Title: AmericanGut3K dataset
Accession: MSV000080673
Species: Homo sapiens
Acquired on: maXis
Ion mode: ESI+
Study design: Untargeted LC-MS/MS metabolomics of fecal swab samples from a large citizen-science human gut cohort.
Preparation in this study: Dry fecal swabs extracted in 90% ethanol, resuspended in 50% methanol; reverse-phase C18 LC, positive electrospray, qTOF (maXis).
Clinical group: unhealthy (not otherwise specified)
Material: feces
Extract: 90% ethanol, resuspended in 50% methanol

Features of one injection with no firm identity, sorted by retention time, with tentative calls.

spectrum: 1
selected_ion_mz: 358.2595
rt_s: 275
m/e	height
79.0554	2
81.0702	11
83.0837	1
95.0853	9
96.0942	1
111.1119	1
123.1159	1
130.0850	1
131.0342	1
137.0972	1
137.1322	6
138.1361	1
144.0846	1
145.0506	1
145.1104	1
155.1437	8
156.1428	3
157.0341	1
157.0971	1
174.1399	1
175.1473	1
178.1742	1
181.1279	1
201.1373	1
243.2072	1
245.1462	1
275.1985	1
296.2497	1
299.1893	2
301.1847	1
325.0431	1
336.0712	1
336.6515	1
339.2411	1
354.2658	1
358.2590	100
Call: The ion is C19H36NO5+. This scan alone may not settle the call.
Assigned peaks: 81.0702 C6H9+; 95.0853 C7H11+; 123.1159 C9H15+; 130.0850 C6H12NO2+; 131.0342 C5H7O4+; 137.1322 C10H17+; 175.1473 C13H19+ (C6H17NO5 lost); 358.2590 precursor

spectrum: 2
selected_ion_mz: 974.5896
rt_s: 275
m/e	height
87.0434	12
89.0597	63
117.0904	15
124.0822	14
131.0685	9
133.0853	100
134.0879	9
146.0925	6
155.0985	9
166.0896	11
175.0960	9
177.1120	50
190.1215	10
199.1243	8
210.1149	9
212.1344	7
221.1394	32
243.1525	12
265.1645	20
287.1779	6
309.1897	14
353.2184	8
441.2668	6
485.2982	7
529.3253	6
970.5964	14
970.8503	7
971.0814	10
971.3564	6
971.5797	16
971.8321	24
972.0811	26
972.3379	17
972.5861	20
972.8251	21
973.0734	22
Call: Fragments with one fitting formula: 89.0597 C4H9O2+, 87.0434 C4H7O2+. No formula scored well. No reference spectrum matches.

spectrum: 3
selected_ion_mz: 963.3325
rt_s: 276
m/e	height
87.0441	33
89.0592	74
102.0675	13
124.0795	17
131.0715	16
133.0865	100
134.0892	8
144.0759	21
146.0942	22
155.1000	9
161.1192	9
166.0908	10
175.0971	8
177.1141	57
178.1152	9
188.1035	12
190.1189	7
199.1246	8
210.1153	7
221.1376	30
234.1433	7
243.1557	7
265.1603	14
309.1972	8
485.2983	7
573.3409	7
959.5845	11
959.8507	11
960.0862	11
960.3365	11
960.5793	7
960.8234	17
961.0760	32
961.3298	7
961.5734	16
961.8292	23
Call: Fragments with one fitting formula: 144.0759 C5H10N3O2+, 89.0592 C4H9O2+, 87.0441 C4H7O2+. No formula scored well. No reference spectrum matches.

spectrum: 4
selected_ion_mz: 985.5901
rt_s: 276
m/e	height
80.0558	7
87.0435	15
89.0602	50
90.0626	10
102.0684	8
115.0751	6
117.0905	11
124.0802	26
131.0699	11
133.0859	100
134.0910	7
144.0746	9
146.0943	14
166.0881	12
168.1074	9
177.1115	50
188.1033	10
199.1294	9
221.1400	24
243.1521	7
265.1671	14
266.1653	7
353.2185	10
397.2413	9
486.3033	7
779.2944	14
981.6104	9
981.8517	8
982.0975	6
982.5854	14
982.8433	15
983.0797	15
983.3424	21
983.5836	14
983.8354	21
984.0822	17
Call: Fragments with one fitting formula: 133.0859 C6H13O3+, 131.0699 C6H11O3+, 115.0751 C6H11O2+, 89.0602 C4H9O2+, 87.0435 C4H7O2+. No formula scored well. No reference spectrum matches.

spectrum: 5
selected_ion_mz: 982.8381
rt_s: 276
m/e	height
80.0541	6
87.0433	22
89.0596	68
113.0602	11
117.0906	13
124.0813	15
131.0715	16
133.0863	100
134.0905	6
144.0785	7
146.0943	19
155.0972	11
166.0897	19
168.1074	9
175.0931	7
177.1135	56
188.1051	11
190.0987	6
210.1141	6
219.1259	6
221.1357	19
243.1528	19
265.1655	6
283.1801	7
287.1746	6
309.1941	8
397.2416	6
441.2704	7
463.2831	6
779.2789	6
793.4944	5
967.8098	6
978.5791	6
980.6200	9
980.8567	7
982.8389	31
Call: Fragments with one fitting formula: 133.0863 C6H13O3+, 113.0602 C6H9O2+, 89.0596 C4H9O2+, 87.0433 C4H7O2+. No formula scored well. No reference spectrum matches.

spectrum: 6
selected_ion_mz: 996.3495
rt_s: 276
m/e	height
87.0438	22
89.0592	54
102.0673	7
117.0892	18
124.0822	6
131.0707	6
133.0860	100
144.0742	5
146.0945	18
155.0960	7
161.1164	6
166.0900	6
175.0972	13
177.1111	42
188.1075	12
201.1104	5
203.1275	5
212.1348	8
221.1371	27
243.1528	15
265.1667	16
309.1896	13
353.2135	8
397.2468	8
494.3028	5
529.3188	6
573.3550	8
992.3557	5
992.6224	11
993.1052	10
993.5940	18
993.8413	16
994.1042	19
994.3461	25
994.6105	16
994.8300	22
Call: Fragments with one fitting formula: 133.0860 C6H13O3+, 131.0707 C6H11O3+, 89.0592 C4H9O2+, 87.0438 C4H7O2+. No formula scored well. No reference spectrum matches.

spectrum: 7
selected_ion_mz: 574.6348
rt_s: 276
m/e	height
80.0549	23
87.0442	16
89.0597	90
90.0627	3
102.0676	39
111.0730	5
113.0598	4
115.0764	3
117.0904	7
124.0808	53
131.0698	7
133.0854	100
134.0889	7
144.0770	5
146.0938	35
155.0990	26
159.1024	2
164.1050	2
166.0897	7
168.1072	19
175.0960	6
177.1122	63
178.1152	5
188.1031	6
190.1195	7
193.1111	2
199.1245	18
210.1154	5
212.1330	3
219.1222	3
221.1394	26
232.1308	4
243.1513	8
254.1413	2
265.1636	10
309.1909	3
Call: Fragments with one fitting formula: 89.0597 C4H9O2+, 87.0442 C4H7O2+. No formula scored well. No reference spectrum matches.

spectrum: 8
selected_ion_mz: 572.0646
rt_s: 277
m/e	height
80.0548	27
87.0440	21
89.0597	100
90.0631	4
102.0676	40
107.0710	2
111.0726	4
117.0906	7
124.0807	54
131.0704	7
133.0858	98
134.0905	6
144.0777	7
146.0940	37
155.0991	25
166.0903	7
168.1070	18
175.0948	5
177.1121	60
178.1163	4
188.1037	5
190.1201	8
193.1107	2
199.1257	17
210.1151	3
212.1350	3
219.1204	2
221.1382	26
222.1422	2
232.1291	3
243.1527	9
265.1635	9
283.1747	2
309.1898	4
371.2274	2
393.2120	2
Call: Fragments with one fitting formula: 133.0858 C6H13O3+, 131.0704 C6H11O3+, 117.0906 C6H13O2+, 89.0597 C4H9O2+, 87.0440 C4H7O2+. No formula scored well. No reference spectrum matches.

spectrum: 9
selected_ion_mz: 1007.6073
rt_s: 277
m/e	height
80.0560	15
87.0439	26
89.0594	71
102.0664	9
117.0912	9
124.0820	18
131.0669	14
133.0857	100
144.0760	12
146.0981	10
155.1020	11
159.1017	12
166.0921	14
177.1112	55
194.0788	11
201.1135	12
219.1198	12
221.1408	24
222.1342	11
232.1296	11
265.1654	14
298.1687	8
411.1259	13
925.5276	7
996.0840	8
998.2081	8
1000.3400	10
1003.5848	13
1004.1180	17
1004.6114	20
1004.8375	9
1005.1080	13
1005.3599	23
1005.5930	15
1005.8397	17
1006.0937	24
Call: Fragments with one fitting formula: 159.1017 C8H15O3+, 144.0760 C5H10N3O2+, 133.0857 C6H13O3+, 117.0912 C6H13O2+, 89.0594 C4H9O2+, 87.0439 C4H7O2+. No formula scored well. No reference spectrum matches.

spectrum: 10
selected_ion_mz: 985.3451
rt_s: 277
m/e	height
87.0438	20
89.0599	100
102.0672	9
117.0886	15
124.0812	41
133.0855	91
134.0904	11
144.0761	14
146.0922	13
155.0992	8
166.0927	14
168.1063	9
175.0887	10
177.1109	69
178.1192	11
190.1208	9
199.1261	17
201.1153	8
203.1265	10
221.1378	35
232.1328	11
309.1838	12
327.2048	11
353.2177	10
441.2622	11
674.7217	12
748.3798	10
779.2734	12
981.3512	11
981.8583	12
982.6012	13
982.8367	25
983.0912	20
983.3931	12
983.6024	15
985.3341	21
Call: Fragments with one fitting formula: 146.0922 C5H12N3O2+, 144.0761 C5H10N3O2+, 133.0855 C6H13O3+, 89.0599 C4H9O2+, 87.0438 C4H7O2+. No formula scored well. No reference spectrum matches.

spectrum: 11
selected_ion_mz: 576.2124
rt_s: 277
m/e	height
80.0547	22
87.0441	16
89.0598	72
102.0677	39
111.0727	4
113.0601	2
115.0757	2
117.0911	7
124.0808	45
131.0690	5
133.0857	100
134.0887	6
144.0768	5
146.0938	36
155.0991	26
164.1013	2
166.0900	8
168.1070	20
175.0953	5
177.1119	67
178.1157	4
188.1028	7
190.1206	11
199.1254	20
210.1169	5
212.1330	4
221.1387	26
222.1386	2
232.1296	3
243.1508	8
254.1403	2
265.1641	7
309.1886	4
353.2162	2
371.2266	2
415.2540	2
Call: Fragments with one fitting formula: 133.0857 C6H13O3+, 117.0911 C6H13O2+, 89.0598 C4H9O2+, 87.0441 C4H7O2+. No formula scored well. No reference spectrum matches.

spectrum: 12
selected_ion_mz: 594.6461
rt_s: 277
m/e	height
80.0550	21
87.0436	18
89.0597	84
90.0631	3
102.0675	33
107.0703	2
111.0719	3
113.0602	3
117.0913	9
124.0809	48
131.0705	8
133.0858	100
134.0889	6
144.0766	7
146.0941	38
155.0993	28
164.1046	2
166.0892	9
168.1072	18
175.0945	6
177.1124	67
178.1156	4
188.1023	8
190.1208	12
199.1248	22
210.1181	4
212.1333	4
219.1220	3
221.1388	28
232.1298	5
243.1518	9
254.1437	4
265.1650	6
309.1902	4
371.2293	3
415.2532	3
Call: Fragments with one fitting formula: 133.0858 C6H13O3+, 131.0705 C6H11O3+, 117.0913 C6H13O2+, 89.0597 C4H9O2+, 87.0436 C4H7O2+. No formula scored well. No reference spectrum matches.

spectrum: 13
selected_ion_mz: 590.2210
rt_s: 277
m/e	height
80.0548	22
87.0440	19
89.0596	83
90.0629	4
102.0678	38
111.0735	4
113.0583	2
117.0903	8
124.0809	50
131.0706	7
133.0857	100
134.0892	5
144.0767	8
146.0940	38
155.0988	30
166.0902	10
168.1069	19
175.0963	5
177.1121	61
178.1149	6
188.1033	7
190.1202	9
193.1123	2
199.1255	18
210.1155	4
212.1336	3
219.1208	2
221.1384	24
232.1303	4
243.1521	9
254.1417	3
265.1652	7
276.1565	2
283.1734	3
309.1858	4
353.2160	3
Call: Fragments with one fitting formula: 133.0857 C6H13O3+, 131.0706 C6H11O3+, 89.0596 C4H9O2+, 87.0440 C4H7O2+. No formula scored well. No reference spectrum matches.

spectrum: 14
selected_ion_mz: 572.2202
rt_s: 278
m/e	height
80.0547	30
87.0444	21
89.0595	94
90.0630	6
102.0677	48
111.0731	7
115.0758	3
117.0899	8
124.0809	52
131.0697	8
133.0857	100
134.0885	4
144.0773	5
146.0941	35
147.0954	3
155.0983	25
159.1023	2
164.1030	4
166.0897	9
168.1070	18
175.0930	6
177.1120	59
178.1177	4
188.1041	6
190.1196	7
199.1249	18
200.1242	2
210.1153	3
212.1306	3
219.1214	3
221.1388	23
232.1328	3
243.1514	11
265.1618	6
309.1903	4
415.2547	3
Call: Fragments with one fitting formula: 133.0857 C6H13O3+, 89.0595 C4H9O2+, 87.0444 C4H7O2+. No formula scored well. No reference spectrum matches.

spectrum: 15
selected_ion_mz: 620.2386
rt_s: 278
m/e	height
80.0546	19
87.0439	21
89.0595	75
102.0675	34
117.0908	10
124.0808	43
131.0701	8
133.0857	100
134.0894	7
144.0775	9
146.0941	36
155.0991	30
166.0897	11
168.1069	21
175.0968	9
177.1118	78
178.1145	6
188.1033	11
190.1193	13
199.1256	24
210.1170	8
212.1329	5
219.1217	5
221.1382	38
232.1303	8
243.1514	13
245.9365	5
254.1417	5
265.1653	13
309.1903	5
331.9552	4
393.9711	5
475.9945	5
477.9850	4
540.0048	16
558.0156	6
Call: Fragments with one fitting formula: 133.0857 C6H13O3+, 131.0701 C6H11O3+, 117.0908 C6H13O2+, 89.0595 C4H9O2+, 87.0439 C4H7O2+. No formula scored well. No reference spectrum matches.

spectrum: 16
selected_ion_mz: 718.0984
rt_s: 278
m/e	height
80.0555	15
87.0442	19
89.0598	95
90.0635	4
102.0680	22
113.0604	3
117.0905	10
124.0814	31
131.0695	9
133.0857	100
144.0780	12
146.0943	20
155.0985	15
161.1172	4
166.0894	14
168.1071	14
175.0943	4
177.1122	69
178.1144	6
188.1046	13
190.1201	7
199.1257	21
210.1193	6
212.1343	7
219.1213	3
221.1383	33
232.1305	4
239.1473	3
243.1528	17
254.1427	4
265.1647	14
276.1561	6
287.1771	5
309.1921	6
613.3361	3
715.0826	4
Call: Fragments with one fitting formula: 133.0857 C6H13O3+, 89.0598 C4H9O2+, 87.0442 C4H7O2+. No formula scored well. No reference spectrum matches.
